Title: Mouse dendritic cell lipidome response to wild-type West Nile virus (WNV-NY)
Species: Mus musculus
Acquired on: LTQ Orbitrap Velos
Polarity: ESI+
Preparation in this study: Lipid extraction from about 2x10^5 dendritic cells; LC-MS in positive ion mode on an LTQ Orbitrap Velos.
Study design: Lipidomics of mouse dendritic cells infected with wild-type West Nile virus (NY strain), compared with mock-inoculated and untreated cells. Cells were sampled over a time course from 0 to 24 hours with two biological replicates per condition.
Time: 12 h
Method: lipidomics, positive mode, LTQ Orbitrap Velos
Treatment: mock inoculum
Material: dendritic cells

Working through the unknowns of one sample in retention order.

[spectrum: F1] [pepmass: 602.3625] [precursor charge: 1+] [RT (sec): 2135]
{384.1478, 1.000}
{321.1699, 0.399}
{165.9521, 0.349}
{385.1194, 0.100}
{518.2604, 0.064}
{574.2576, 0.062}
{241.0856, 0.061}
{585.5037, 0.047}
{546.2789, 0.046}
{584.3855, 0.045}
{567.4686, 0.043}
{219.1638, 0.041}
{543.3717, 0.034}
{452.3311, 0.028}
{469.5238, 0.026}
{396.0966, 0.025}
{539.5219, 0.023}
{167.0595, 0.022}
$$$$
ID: Likely Cn1c(=O)n(Cc2cc(C(C)(C)C)c(O)c(C(C)(C)C)c2)c(=O)n(Cc2cc(C(C)(C)C)c(O)c(C(C)(C)C)c2)c1=O (C34H49N3O5, [M+Na]+). A better scan would help confirm this. (p = 0.73).
Peak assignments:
  m/z 241.0856 C13H14NaO3+
  m/z 321.1699 C16H26NaO5+
Structure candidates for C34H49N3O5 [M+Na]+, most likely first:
  73% Cn1c(=O)n(Cc2cc(C(C)(C)C)c(O)c(C(C)(C)C)c2)c(=O)n(Cc2cc(C(C)(C)C)c(O)c(C(C)(C)C)c2)c1=O
  27% other

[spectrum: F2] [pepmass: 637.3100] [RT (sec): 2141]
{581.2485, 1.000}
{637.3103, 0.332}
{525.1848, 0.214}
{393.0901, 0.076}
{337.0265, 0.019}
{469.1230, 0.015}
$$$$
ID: Precursor loses C4H8 to 581.2485. Formula candidates: C33H49O10S+ (score 0.16, explains 94%); C29H49O15+ (score 0.15, explains 93%). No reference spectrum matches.

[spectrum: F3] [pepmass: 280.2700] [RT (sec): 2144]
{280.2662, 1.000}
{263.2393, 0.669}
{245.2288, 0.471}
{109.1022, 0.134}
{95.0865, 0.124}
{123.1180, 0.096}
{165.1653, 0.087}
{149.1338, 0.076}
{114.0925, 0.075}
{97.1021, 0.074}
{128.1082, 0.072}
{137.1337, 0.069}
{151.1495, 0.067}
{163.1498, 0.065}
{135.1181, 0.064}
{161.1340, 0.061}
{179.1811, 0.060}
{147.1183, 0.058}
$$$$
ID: No confident formula. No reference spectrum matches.

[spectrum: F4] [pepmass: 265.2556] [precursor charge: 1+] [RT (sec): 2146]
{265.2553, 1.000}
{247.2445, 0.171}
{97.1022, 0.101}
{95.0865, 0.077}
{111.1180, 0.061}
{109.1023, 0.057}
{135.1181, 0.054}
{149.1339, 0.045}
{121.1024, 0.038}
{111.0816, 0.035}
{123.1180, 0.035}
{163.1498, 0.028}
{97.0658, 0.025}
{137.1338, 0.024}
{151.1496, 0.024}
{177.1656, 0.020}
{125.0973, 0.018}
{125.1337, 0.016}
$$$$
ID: Ion formula C18H33O+; adduct and structure open. Class: Fatty Acyls. (p = 1.00).
Peak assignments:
  m/z 95.0865 C7H11+
  m/z 97.0658 C6H9O+
  m/z 97.1022 C7H13+
  m/z 109.1023 C8H13+
  m/z 111.0816 C7H11O+
  m/z 111.1180 C8H15+
  m/z 121.1024 C9H13+
  m/z 123.1180 C9H15+
  m/z 125.0973 C8H13O+
  m/z 125.1337 C9H17+
  m/z 135.1181 C10H15+
  m/z 137.1338 C10H17+
  m/z 149.1339 C11H17+
  m/z 151.1496 C11H19+
  m/z 163.1498 C12H19+
  m/z 177.1656 C13H21+ loss of C5H12O
  m/z 247.2445 C18H31+ loss of H2O
  m/z 265.2553 C18H33O+ (precursor)

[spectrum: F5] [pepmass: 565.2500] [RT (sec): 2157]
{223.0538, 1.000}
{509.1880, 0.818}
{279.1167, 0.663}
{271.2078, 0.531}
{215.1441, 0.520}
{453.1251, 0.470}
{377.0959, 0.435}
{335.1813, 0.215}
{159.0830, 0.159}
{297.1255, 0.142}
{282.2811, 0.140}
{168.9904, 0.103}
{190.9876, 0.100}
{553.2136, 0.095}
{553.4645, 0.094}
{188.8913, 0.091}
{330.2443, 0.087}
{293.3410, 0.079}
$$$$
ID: Best ion formula, uncertain: C29H43O7P2+. (p = 0.58).
Peak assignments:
  m/z 215.1441 C15H19O+
  m/z 223.0538 C11H12O3P+
  m/z 271.2078 C19H27O+
  m/z 279.1167 C15H20O3P+
  m/z 377.0959 C15H23O7P2+
  m/z 453.1251 C21H27O7P2+
  m/z 509.1880 C25H35O7P2+ loss of C4H8

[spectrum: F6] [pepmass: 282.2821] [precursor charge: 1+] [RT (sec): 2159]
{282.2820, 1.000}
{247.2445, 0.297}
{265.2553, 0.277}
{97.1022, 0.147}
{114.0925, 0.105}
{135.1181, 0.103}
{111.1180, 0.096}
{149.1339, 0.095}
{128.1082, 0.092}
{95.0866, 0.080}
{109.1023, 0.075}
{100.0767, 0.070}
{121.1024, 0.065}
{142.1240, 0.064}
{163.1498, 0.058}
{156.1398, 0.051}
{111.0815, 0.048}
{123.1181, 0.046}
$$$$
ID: A weak lead: FA 18:1 amide, C18H35NO, [M+H]+. (p = 0.53).
Peak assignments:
  m/z 95.0866 C7H11+
  m/z 97.1022 C7H13+
  m/z 100.0767 C5H10NO+
  m/z 109.1023 C8H13+
  m/z 111.0815 C7H11O+
  m/z 111.1180 C8H15+
  m/z 114.0925 C6H12NO+
  m/z 121.1024 C9H13+
  m/z 123.1181 C9H15+
  m/z 128.1082 C7H14NO+
  m/z 135.1181 C10H15+
  m/z 142.1240 C8H16NO+
  m/z 149.1339 C11H17+
  m/z 156.1398 C9H18NO+
  m/z 247.2445 C18H31+ loss of H2O + NH3
  m/z 265.2553 C18H33O+ loss of NH3
  m/z 282.2820 C18H36NO+ (precursor)

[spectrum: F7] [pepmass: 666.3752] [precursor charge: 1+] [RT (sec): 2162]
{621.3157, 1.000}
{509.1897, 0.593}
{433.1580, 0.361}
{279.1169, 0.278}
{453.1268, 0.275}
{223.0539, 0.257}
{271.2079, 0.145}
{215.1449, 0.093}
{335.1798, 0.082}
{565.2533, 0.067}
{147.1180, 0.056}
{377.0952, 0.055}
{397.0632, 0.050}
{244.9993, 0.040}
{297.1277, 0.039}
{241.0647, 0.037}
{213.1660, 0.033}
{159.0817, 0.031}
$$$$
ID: Precursor loses C2H7N to 621.3157. Small ions: 147.1180 C11H15+. Formula candidates: C35H58NO7P2+ (score 0.33, explains 100%). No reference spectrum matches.

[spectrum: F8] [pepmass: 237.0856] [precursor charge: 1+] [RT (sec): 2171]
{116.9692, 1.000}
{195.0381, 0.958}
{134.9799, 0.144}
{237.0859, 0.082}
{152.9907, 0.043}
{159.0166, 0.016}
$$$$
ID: Likely calcium adduct ion: CaC8H21O3S+. (p = 0.93)

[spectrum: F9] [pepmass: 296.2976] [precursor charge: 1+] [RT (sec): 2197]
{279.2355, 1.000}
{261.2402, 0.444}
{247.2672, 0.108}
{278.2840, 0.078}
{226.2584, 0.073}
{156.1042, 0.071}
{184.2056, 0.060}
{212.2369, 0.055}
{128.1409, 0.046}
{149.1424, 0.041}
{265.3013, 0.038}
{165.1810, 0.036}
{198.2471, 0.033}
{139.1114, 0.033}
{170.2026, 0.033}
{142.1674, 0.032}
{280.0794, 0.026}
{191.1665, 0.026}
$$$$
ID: Ion formula C19H38NO+; adduct and structure open. A better scan would help confirm this. Some main peaks are unassigned, so the spectrum may be mixed.

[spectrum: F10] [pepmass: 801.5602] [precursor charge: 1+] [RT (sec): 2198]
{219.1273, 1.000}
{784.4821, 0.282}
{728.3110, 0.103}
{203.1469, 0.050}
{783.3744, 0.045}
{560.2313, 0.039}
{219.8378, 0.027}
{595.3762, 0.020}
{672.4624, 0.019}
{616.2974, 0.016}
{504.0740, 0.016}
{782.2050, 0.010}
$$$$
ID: Best ion formula, uncertain: C48H73N4O6+. This ion alone may not settle the call. (p = 0.66).
Peak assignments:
  m/z 219.1273 C13H17NO2+•

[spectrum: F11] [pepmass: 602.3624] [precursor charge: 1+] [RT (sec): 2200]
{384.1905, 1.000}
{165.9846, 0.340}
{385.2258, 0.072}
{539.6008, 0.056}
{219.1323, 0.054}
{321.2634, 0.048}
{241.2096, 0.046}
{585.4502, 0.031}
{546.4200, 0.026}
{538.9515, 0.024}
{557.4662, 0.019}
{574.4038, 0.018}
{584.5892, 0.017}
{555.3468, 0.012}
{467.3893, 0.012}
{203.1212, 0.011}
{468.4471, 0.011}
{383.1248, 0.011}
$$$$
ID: Ion formula C34H49N3NaO5+; adduct and structure open. A better scan would help confirm this.

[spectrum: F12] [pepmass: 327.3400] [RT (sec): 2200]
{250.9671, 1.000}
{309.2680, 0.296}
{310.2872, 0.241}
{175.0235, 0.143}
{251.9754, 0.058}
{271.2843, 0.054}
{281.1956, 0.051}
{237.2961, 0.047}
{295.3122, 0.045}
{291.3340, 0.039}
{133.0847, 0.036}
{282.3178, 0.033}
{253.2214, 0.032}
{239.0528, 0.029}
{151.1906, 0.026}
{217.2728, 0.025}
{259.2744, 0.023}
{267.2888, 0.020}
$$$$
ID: Ion formula C20H43N2O+; adduct and structure open. A better scan would help confirm this. Some main peaks are unassigned, so the spectrum may be mixed.

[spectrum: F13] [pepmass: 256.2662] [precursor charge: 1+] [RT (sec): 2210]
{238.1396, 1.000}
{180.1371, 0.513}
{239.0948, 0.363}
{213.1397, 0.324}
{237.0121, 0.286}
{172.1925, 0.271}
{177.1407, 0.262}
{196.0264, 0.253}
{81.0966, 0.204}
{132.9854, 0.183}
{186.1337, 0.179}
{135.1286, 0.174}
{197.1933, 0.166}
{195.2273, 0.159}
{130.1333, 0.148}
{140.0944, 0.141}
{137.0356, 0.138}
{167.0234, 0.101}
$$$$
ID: Precursor loses C3H9N to 197.1933. No confident formula. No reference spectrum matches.

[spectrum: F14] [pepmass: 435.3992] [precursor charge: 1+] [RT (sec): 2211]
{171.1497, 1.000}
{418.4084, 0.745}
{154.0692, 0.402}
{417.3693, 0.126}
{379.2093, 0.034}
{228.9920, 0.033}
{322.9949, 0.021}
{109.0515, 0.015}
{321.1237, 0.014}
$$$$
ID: Ion formula C27H51N2O2+; adduct and structure open. A better scan would help confirm this. Some main peaks are unassigned, so the spectrum may be mixed.

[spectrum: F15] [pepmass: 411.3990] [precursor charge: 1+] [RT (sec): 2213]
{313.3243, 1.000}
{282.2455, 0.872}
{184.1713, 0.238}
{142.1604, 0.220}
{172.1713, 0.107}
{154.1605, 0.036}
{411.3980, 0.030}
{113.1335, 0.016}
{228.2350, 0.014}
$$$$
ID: Ion C25H51N2O2+, likely [M+H]+ of C25H50N2O2; structure open. (p = 0.72).
Peak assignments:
  m/z 142.1604 C9H20N+
  m/z 172.1713 C10H22NO+
  m/z 184.1713 C11H22NO+
  m/z 282.2455 C17H32NO2+
  m/z 313.3243 C19H41N2O+ loss of C6H10O
  m/z 411.3980 C25H51N2O2+ (precursor)

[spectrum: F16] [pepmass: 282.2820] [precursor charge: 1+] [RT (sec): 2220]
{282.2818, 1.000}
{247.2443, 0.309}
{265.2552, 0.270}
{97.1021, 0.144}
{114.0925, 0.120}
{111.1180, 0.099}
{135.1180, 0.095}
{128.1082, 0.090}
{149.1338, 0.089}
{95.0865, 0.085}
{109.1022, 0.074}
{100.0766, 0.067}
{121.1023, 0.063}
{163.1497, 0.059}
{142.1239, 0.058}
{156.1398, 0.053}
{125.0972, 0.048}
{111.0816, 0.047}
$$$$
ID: A weak lead: FA 18:1 amide, C18H35NO, [M+H]+. (p = 0.53).
Peak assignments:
  m/z 95.0865 C7H11+
  m/z 97.1021 C7H13+
  m/z 100.0766 C5H10NO+
  m/z 109.1022 C8H13+
  m/z 111.0816 C7H11O+
  m/z 111.1180 C8H15+
  m/z 114.0925 C6H12NO+
  m/z 121.1023 C9H13+
  m/z 125.0972 C8H13O+
  m/z 128.1082 C7H14NO+
  m/z 135.1180 C10H15+
  m/z 142.1239 C8H16NO+
  m/z 149.1338 C11H17+
  m/z 156.1398 C9H18NO+
  m/z 247.2443 C18H31+ loss of H2O + NH3
  m/z 265.2552 C18H33O+ loss of NH3
  m/z 282.2818 C18H36NO+ (precursor)

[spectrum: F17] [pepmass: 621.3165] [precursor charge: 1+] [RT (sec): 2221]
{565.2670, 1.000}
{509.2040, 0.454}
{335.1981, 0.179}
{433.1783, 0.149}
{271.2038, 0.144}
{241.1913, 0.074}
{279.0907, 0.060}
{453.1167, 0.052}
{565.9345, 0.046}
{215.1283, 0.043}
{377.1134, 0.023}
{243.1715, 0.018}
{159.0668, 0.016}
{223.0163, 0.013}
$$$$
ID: Ion formula C33H51O7P2+; adduct and structure open. A better scan would help confirm this.

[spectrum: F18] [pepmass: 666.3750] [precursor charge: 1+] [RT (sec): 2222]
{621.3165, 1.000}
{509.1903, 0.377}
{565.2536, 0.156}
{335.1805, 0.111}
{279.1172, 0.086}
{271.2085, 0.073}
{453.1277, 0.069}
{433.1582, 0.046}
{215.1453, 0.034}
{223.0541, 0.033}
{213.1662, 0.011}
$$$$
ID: Precursor loses C2H7N to 621.3165. Formula candidates: C35H58NO7P2+ (score 0.43, explains 100%). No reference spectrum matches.

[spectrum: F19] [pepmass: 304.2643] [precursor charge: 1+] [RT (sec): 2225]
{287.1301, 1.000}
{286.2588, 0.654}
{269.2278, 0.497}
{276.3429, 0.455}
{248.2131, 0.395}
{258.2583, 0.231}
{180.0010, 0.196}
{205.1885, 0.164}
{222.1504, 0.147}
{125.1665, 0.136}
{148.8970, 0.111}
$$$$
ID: Ion formula C18H35NNaO+; adduct and structure open. This ion alone may not settle the call.

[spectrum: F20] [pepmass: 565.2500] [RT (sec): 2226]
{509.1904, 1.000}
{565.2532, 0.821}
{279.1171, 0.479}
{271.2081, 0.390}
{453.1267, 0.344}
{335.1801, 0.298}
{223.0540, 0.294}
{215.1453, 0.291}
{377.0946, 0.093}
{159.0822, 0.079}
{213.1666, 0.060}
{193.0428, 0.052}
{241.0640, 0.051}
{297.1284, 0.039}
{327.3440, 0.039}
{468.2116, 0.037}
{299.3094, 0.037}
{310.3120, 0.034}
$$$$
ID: Best ion formula, uncertain: C29H43O7P2+. (p = 0.58).
Peak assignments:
  m/z 159.0822 C11H11O+
  m/z 213.1666 C16H21+
  m/z 215.1453 C15H19O+
  m/z 223.0540 C11H12O3P+
  m/z 241.0640 C11H14O4P+
  m/z 271.2081 C19H27O+
  m/z 279.1171 C15H20O3P+
  m/z 335.1801 C19H28O3P+
  m/z 377.0946 C15H23O7P2+
  m/z 453.1267 C21H27O7P2+
  m/z 509.1904 C25H35O7P2+ loss of C4H8
  m/z 565.2532 C29H43O7P2+ (precursor)

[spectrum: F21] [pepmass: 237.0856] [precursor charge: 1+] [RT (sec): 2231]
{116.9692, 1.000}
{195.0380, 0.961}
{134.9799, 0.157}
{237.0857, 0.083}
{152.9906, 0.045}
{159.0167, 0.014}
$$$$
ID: Likely calcium adduct ion: CaC8H21O3S+. (p = 0.93)

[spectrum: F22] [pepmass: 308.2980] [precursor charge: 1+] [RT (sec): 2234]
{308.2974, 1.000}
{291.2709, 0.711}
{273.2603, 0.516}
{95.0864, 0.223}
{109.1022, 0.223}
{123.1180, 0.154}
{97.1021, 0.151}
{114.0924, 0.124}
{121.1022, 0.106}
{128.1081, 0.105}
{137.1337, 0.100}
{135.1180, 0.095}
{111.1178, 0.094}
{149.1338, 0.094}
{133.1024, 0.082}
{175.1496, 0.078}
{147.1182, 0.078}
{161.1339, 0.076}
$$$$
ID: Probably FA 20:2 amide, C20H37NO, as [M+H]+. (p = 0.88).
Peak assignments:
  m/z 95.0864 C7H11+
  m/z 97.1021 C7H13+
  m/z 109.1022 C8H13+
  m/z 111.1178 C8H15+
  m/z 114.0924 C6H12NO+
  m/z 121.1022 C9H13+
  m/z 123.1180 C9H15+
  m/z 128.1081 C7H14NO+
  m/z 133.1024 C10H13+
  m/z 135.1180 C10H15+
  m/z 137.1337 C10H17+
  m/z 147.1182 C11H15+
  m/z 149.1338 C11H17+
  m/z 161.1339 C12H17+
  m/z 273.2603 C20H33+ loss of H2O + NH3
  m/z 291.2709 C20H35O+ loss of NH3
  m/z 308.2974 C20H38NO+ (precursor)

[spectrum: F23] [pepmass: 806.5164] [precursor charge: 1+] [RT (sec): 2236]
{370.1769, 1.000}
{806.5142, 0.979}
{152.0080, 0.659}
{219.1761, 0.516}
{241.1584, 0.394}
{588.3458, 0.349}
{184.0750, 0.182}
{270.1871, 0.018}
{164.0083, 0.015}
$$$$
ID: Tentatively CC(C)Cc1cc(Cn2c(=O)n(Cc3cc(CC(C)C)c(O)c(C(C)(C)C)c3)c(=O)n(Cc3cc(CC(C)C)c(O)c(C(C)(C)C)c3)c2=O)cc(C(C)(C)C)c1O or a related isomer (C48H69N3O6, [M+Na]+). (p = 0.51).
Peak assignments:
  m/z 152.0080 C3H3N3NaO3+
  m/z 184.0750 C10H11NNaO+
  m/z 219.1761 C15H23O+
  m/z 241.1584 C15H22NaO+
  m/z 370.1769 C18H25N3NaO4+
  m/z 588.3458 C33H47N3NaO5+
  m/z 806.5142 C48H69N3NaO6+ (precursor)
Structure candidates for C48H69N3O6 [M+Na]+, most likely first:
  30% Irganox 3114, CC(C)(C)c1cc(Cn2c(=O)n(Cc3cc(C(C)(C)C)c(O)c(C(C)(C)C)c3)c(=O)n(Cc3cc(C(C)(C)C)c(O)c(C(C)(C)C)c3)c2=O)cc(C(C)(C)C)c1O
  3% CC(C)Cc1cc(Cn2c(=O)n(Cc3cc(CC(C)C)c(O)c(C(C)(C)C)c3)c(=O)n(Cc3cc(CC(C)C)c(O)c(C(C)(C)C)c3)c2=O)cc(C(C)(C)C)c1O
  67% other

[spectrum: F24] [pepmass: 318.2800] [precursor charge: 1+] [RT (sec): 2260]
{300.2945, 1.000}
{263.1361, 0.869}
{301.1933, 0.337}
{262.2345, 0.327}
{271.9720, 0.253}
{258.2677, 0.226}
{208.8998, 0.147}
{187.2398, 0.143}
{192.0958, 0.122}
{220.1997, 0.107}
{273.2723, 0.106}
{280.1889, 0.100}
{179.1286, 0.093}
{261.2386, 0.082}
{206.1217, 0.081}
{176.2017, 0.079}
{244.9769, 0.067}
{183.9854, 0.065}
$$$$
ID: Ion formula C19H37NNaO+; adduct and structure open. This ion alone may not settle the call. Some main peaks are unassigned, so the spectrum may be mixed.

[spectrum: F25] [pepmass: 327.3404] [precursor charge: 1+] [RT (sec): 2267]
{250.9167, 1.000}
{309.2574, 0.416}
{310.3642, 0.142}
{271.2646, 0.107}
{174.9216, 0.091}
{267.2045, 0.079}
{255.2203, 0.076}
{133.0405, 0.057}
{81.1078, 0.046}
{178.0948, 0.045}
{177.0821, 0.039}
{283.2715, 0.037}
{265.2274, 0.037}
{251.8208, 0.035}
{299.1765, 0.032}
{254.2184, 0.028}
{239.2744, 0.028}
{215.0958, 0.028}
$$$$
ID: Ion formula C20H43N2O+; adduct and structure open. A better scan would help confirm this. Some main peaks are unassigned, so the spectrum may be mixed.
